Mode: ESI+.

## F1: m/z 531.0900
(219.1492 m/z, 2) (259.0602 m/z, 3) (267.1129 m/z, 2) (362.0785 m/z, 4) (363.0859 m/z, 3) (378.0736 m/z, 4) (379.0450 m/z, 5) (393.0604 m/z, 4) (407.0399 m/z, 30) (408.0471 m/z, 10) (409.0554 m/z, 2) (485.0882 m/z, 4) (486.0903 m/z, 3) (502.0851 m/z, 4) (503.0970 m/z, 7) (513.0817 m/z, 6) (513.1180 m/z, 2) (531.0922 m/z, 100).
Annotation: Mass differences fit H2O to 513.0817, CO to 503.0970. Formula candidates: C20H23N2O13S+ (score 0.08, explains 87%). Retention time: 2406 s.

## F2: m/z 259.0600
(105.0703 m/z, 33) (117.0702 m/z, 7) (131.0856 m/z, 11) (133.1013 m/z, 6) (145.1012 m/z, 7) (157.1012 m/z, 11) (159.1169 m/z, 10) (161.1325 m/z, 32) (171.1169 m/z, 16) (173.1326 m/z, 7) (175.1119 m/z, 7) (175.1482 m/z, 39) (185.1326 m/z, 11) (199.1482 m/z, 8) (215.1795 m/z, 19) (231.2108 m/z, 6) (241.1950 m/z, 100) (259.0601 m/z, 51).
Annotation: By mass alone: 117.0702 C9H9+, 105.0703 C8H9+. Retention time: 2395 s.

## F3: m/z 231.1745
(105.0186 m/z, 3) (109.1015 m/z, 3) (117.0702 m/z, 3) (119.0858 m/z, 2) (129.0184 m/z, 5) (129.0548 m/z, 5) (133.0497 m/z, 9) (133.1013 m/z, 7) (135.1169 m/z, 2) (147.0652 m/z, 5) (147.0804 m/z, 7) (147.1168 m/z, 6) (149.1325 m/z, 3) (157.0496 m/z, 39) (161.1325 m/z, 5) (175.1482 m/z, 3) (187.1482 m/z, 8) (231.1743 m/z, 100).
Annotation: Ion formula C16H23O+; adduct and structure open. Retention time: 2406 s.

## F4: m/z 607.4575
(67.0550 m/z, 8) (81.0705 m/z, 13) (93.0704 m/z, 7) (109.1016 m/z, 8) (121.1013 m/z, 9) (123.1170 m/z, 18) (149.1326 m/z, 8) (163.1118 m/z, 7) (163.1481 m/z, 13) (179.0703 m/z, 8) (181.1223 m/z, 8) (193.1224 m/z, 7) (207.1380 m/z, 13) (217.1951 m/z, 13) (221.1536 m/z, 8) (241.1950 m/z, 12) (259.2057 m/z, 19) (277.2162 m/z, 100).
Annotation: Formula candidates: C36H63O7+ (score 0.85, explains 100%). If right, neutral C36H62O7, [M+H]+. Assuming C36H63O7+: fragments: 277.2162 C18H29O2+, 259.2057 C18H27O+, 241.1950 C18H25+, 221.1536 C14H21O2+, 217.1951 C16H25+, 207.1380 C13H19O2+, 193.1224 C12H17O2+, 181.1223 C11H17O2+, 179.0703 C10H11O3+, 163.1481 C12H19+, 163.1118 C11H15O+, 149.1326 C11H17+, 123.1170 C9H15+, 121.1013 C9H13+, 109.1016 C8H13+, 93.0704 C7H9+, 81.0705 C6H9+, 67.0550 C5H7+. Retention time: 2405 s.

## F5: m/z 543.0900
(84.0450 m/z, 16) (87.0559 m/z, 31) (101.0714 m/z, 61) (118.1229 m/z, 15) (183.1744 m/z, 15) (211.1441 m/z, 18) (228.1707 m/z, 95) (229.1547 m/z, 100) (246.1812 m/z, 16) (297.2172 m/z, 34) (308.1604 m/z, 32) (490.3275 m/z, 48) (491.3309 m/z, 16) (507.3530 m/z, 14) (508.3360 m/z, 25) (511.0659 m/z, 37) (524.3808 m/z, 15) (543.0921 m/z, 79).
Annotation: Mass differences fit CH4O to 511.0659. By mass alone: 118.1229 C6H16NO+, 101.0714 C4H9N2O+, 87.0559 C3H7N2O+, 84.0450 C4H6NO+. Retention time: 2404 s.

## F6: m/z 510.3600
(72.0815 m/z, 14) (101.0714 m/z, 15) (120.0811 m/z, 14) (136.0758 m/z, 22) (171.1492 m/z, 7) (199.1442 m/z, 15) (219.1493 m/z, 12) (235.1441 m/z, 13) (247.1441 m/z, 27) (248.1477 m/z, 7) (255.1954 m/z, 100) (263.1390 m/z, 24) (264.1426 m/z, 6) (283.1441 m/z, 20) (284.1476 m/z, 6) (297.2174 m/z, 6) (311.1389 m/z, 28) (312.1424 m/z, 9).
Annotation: Tentative composition C32H48NO4+. Another ion of the same compound would help confirm this. Some main peaks are unassigned, so the spectrum may be mixed. Retention time: 2407 s.

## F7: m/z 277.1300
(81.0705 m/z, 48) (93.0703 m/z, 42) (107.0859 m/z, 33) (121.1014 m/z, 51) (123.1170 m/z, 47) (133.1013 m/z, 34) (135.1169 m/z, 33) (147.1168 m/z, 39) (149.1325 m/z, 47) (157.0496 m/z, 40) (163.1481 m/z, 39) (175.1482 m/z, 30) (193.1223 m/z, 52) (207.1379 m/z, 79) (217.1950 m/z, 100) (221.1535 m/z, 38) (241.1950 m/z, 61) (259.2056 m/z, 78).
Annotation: By mass alone: 147.1168 C11H15+, 135.1169 C10H15+, 133.1013 C10H13+, 123.1170 C9H15+, 121.1014 C9H13+, 107.0859 C8H11+, 93.0703 C7H9+, 81.0705 C6H9+. Retention time: 2404 s.

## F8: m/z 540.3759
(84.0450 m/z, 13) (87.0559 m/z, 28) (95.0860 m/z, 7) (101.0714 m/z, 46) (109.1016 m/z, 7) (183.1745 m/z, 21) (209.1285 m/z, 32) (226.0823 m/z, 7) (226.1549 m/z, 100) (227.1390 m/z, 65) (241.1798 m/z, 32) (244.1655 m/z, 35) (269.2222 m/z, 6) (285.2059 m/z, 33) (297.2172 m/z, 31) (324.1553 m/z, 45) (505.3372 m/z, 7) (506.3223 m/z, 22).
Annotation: Tentatively CCCCCCCCCCCC(=O)NC(CC(N)=O)C(=O)NC(CCC(N)=O)C(=O)NC(C=O)CC(C)C or a related isomer (C27H49N5O6, [M+H]+). Likely class: Carboxylic acids and derivatives. Estimated probability 0.57. Retention time: 2405 s.
Ranked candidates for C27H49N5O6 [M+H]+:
  CCCCCCCCCCCC(=O)NC(CC(N)=O)C(=O)NC(CCC(N)=O)C(=O)NC(C=O)CC(C)C: 0.57
  not listed: 0.43
Peaks:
  324.1553 C15H22N3O5+
  297.2172 C16H29N2O3+
  285.2059 C16H29O4+
  244.1655 C11H22N3O3+
  241.1798 C14H25O3+
  227.1390 C11H19N2O3+
  226.1549 C11H20N3O2+
  226.0823 C9H12N3O4+
  209.1285 C11H17N2O2+
  183.1745 C12H23O+
  109.1016 C8H13+
  101.0714 C4H9N2O+
  95.0860 C7H11+
  87.0559 C3H7N2O+
  84.0450 C4H6NO+

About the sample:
Source: Aspergillus nidulans
Acquired on: Q Exactive
Preparation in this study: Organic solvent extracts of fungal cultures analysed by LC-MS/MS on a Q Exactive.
Sample: extract: organic solvent extract; strain: FGSC A4; genotype: rpdA knockdown
Study: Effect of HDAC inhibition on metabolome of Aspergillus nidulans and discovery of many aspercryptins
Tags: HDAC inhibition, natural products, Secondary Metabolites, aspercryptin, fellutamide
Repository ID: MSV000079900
